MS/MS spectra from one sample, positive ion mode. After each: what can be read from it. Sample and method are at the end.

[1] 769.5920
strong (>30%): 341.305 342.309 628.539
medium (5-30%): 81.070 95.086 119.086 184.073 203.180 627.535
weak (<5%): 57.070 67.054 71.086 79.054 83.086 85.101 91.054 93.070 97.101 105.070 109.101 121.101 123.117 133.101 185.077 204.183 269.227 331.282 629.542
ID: Small ions: 119.086 C9H11+, 95.086 C7H11+, 81.070 C6H9+. Formula: undetermined. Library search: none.

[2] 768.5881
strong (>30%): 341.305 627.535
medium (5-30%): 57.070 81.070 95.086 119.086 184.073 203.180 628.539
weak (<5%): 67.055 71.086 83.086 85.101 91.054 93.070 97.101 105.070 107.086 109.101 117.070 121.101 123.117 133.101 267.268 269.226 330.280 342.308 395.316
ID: Best ion formula, uncertain: C44H83NO7P+. This scan alone may not settle the call. Confidence 0.67.
Peak formulas, by exact mass: 57.070 C4H9+; 71.086 C5H11+; 81.070 C6H9+; 85.101 C6H13+; 95.086 C7H11+; 109.101 C8H13+; 119.086 C9H11+; 133.101 C10H13+; 184.073 C5H15NO4P+; 203.180 C15H23+; 341.305 C21H41O3+; 627.535 C41H71O4+ (C3H12NO3P lost)

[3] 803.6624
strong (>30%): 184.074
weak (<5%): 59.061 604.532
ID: Best ion formula, uncertain: C45H92N2O7P+. This scan alone may not settle the call. Confidence 0.56.
Peak formulas, by exact mass: 184.074 C5H15NO4P+

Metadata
Source: Homo sapiens
Acquired on: Thermo Q Exactive Orbitrap
Study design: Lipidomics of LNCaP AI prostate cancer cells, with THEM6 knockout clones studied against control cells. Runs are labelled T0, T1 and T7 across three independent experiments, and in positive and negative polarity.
Material: LNCaP AI cells
Strain: LNCaP AI
Method: positive polarity, reversed-phase C18
Extract: butanol-methanol (1:1)
Run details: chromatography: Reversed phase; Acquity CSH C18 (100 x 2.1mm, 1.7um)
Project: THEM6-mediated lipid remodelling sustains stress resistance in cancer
